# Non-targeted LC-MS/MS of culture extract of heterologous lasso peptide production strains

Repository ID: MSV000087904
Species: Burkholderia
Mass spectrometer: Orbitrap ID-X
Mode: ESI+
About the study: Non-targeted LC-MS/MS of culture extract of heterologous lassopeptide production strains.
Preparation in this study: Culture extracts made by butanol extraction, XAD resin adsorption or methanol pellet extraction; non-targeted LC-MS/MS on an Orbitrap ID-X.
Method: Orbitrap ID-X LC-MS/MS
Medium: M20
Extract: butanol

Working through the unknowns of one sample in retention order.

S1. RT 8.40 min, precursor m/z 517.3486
vs (over 50%):
211.1079 [C10H15N2O3+]; 463.3160 [C26H43N2O5+ loss of 3 H2O]
s (20 to 50%):
70.0651 [C4H8N+]; 96.0443 [C5H6NO+]; 114.0549 [C5H8NO2+]; 115.0865 [C5H11N2O+]; 116.0705 [C5H10NO2+]; 148.0756 [C9H10NO+]; 150.0913 [C9H12NO+]
m (5 to 20%):
121.0647 [C8H9O+]; 158.0811 [C7H12NO3+]; 165.1024 [C9H13N2O+]; 166.0864 [C9H12NO2+]; 193.0973 [C10H13N2O2+]; 194.0812 [C10H12NO3+]; 229.1185 [C10H17N2O4+]; 237.0872 [C11H13N2O4+]; 350.2689 [C21H36NO3+]; 367.2957 [C21H39N2O3+]; 368.2799 [C21H38NO4+]; 417.3112 [C25H41N2O3+]; 445.3061 [C26H41N2O4+ loss of H8O4]; 481.3261 [C26H45N2O6+ loss of 2 H2O]; 517.3456 [precursor]
w (up to 5%):
81.0334 [C5H5O+]; 93.0697 [C7H9+]; 97.0284; 349.2852 [C21H37N2O2+]
Result: Likely formula C26H48N2O8 ([M+H]+, ion C26H49N2O8+).

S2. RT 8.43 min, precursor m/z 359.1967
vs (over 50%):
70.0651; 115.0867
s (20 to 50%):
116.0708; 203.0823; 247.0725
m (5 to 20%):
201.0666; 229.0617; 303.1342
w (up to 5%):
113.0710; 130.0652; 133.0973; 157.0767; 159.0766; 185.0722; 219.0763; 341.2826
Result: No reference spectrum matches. Candidate ion formulas, none certain: C20H27N2O4+ (94% of fragment height). The first would be C20H26N2O4 as [M+H]+. If C20H27N2O4+: fragments: 303.1342 C16H19N2O4+, 247.0725 C12H11N2O4+, 229.0617 C12H9N2O3+, 203.0823 C11H11N2O2+, 201.0666 C11H9N2O2+, 157.0767 C10H9N2+, 116.0708 C5H10NO2+, 115.0867 C5H11N2O+, 70.0651 C4H8N+.

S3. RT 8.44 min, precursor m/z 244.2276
vs (over 50%):
198.2217 [C13H28N+ loss of CH2O2]
s (20 to 50%):
55.0541 [C4H7+]; 69.0696 [C5H9+]
m (5 to 20%):
57.0697 [C4H9+]; 83.0852 [C6H11+]; 97.1009 [C7H13+]
w (up to 5%):
62.0598; 71.0853; 72.0806 [C4H10N+]
Result: [M+H]+ of C14H29NO2; a weak lead is 2-Amino-tetradecanoic acid, CCCCCCCCCCCCC(N)C(=O)O or something close to it. Likely class: Carboxylic acids and derivatives.
Ranked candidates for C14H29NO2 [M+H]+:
  2-Amino-tetradecanoic acid, CCCCCCCCCCCCC(N)C(=O)O: 68%
  something else: 32%

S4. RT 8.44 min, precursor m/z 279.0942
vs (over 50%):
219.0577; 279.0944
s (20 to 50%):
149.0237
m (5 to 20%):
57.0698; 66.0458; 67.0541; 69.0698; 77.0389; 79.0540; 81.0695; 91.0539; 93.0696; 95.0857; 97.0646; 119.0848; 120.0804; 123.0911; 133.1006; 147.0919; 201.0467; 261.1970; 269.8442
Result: Tentative composition C18H16OP+. A better scan would help confirm this.

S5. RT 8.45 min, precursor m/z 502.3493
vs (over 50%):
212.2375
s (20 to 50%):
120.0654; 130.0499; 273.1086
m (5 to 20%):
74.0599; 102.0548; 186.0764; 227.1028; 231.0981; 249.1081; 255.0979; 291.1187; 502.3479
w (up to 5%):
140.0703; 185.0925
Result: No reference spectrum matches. No confident formula. Fragments with one fitting formula: 130.0499 C5H8NO3+, 120.0654 C4H10NO3+, 102.0548 C4H8NO2+, 74.0599 C3H8NO+.

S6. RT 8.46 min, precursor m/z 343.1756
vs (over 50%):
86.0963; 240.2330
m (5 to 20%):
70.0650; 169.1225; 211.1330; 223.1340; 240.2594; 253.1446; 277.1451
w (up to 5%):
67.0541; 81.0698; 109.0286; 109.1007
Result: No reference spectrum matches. No confident formula. Losses from the precursor: C5H8O4 to 211.1330. Fragments with one fitting formula: 169.1225 C10H17O2+, 86.0963 C5H12N+, 70.0650 C4H8N+. Commonly read as 86.0963 (leucine or isoleucine immonium), though other structures fit.

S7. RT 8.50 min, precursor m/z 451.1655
vs (over 50%):
331.1307
s (20 to 50%):
83.0491 [C5H7O+]; 117.0100; 165.0313 [C5H10O4P+]; 175.0158 [C6H8O4P+]; 395.1025 [C15H25O8P2+ loss of C4H8]
m (5 to 20%):
135.0206 [C4H8O3P+]; 147.0207 [C5H8O3P+]; 181.0262 [C5H10O5P+]; 227.0472 [C10H12O4P+]; 231.0784 [C10H16O4P+]; 275.0685; 313.1208 [C15H22O5P+]; 321.0291 [C11H15O7P2+]; 339.0398 [C11H17O8P2+]; 377.0920 [C15H23O7P2+ loss of C4H10O]; 387.1937; 433.1541 [C19H31O7P2+ loss of H2O]; 451.1647 [precursor]
w (up to 5%):
82.9893; 101.0598
Result: Tentative composition C19H33O8P2+.

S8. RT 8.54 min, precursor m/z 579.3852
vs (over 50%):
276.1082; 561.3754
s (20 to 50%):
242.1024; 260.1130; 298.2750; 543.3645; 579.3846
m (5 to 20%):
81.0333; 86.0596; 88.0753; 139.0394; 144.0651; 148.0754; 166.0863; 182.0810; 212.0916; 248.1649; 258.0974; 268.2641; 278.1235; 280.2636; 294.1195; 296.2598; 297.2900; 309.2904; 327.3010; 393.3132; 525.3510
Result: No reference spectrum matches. No confident formula. Losses from the precursor: H2O to 561.3754, 2 H2O to 543.3645, 3 H2O to 525.3510. Fragments with one fitting formula: 144.0651 C6H10NO3+, 139.0394 C7H7O3+, 88.0753 C4H10NO+, 86.0596 C4H8NO+.

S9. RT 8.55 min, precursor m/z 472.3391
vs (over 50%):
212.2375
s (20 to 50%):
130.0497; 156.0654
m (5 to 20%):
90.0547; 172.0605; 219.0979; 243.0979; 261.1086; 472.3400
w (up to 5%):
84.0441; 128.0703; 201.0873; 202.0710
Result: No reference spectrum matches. No confident formula. Fragments with one fitting formula: 156.0654 C7H10NO3+, 130.0497 C5H8NO3+, 90.0547 C3H8NO2+.

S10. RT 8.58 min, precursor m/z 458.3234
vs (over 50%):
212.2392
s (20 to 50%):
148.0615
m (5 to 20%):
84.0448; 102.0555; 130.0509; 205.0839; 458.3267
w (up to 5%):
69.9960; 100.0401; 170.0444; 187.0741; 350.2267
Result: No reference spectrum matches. No confident formula. Fragments with one fitting formula: 102.0555 C4H8NO2+, 84.0448 C4H6NO+.

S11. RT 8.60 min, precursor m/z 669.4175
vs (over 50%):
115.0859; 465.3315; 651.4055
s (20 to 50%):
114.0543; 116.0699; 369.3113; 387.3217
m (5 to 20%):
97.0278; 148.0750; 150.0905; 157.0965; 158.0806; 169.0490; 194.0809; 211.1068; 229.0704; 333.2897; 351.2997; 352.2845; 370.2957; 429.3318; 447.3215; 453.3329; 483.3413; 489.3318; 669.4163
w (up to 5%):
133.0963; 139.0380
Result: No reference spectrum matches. Candidate ion formulas, none certain: C31H61N2O13+ (94% of fragment height). The first would be C31H60N2O13 as [M+H]+. If C31H61N2O13+: assigned ions: 651.4055 C31H59N2O12+, 489.3318 C28H45N2O5+, 429.3318 C23H45N2O5+, 387.3217 C21H43N2O4+, 370.2957 C21H40NO4+, 369.3113 C21H41N2O3+, 352.2845 C21H38NO3+, 351.2997 C21H39N2O2+, 333.2897 C21H37N2O+, 229.0704 C10H13O6+, 211.1068 C10H15N2O3+, 194.0809 C10H12NO3+, 169.0490 C8H9O4+, 158.0806 C7H12NO3+, 157.0965 C7H13N2O2+, 150.0905 C9H12NO+, 148.0750 C9H10NO+, 133.0963 C5H13N2O2+, 116.0699 C5H10NO2+, 115.0859 C5H11N2O+, 114.0543 C5H8NO2+, 97.0278 C5H5O2+. Losses from the precursor: H2O to 651.4055.

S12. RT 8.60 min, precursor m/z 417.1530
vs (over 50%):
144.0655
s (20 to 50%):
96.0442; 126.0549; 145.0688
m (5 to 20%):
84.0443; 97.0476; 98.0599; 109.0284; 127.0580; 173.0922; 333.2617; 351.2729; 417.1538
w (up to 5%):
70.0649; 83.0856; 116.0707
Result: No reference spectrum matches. No confident formula. Fragments with one fitting formula: 173.0922 C7H13N2O3+, 144.0655 C6H10NO3+, 126.0549 C6H8NO2+, 109.0284 C6H5O2+, 98.0599 C5H8NO+, 84.0443 C4H6NO+.

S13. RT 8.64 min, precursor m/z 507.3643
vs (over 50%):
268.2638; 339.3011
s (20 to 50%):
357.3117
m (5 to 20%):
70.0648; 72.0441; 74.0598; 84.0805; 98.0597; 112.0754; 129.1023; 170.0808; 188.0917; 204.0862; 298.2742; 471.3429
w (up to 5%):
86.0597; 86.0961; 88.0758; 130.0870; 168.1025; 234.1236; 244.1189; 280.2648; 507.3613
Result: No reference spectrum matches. Candidate ion formulas, none certain: C25H51N2O8+ (100% of fragment height). If C25H51N2O8+: fragments: 471.3429 C25H47N2O6+, 357.3117 C20H41N2O3+, 339.3011 C20H39N2O2+, 298.2742 C18H36NO2+, 268.2638 C17H34NO+, 204.0862 C8H14NO5+, 188.0917 C8H14NO4+, 170.0808 C8H12NO3+, 129.1023 C6H13N2O+, 112.0754 C6H10NO+, 98.0597 C5H8NO+, 88.0758 C4H10NO+, 84.0805 C5H10N+, 74.0598 C3H8NO+, 72.0441 C3H6NO+, 70.0648 C4H8N+.

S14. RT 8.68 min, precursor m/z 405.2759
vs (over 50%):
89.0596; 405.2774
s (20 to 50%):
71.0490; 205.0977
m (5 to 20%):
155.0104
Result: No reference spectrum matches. Candidate ion formulas, none certain: C23H37N2O4+ (85% of fragment height). The first would be C23H36N2O4 as [M+H]+. If C23H37N2O4+: assigned ions: 205.0977 C11H13N2O2+, 71.0490 C4H7O+.

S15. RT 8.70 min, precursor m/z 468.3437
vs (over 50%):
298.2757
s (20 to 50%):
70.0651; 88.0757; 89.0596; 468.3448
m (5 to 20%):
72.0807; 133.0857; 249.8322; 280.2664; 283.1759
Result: Tentative composition C25H46N3O5+. Another ion of the same compound would help confirm this.

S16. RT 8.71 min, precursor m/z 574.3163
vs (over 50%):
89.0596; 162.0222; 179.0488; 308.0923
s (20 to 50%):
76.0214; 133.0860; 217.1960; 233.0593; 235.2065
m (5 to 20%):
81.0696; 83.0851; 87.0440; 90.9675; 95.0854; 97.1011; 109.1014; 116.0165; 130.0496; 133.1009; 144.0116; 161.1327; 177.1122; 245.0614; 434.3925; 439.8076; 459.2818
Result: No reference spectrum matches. Candidate ion formulas, none certain: C27H48N3O8S+ (100% of fragment height). Fragments with one fitting formula: 161.1327 C12H17+, 133.1009 C10H13+, 133.0860 C6H13O3+, 130.0496 C5H8NO3+, 109.1014 C8H13+, 97.1011 C7H13+, 95.0854 C7H11+, 89.0596 C4H9O2+, 87.0440 C4H7O2+, 83.0851 C6H11+, 81.0696 C6H9+. Commonly read as 133.0860 (polyethylene glycol unit), 89.0596 (polyethylene glycol unit), though other structures fit.

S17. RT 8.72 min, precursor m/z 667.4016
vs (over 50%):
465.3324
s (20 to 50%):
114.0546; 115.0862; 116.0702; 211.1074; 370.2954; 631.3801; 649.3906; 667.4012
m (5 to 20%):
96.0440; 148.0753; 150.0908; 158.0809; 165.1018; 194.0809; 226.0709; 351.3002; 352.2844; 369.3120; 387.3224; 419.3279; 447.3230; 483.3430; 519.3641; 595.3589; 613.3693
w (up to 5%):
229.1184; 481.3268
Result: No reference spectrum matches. No confident formula. Losses from the precursor: H2O to 649.3906, 2 H2O to 631.3801, 3 H2O to 613.3693. Fragments with one fitting formula: 116.0702 C5H10NO2+, 115.0862 C5H11N2O+, 114.0546 C5H8NO2+.

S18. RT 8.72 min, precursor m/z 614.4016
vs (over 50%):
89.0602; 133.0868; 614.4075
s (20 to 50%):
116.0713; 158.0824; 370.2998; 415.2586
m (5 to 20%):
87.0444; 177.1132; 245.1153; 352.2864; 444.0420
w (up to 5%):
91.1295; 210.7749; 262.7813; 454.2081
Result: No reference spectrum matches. No confident formula. Fragments with one fitting formula: 116.0713 C5H10NO2+, 89.0602 C4H9O2+, 87.0444 C4H7O2+. Commonly read as 89.0602 (polyethylene glycol unit), though other structures fit.

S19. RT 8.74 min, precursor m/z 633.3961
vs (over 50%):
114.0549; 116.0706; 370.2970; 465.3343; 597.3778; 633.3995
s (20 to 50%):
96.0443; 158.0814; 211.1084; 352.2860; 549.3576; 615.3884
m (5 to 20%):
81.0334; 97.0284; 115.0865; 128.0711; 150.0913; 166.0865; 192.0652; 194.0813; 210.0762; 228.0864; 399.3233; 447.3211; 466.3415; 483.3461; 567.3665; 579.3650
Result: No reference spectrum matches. No confident formula. Losses from the precursor: 3 H2O to 579.3650. Fragments with one fitting formula: 158.0814 C7H12NO3+, 150.0913 C9H12NO+, 128.0711 C6H10NO2+, 116.0706 C5H10NO2+, 115.0865 C5H11N2O+, 114.0549 C5H8NO2+, 97.0284 C5H5O2+, 96.0443 C5H6NO+, 81.0334 C5H5O+.
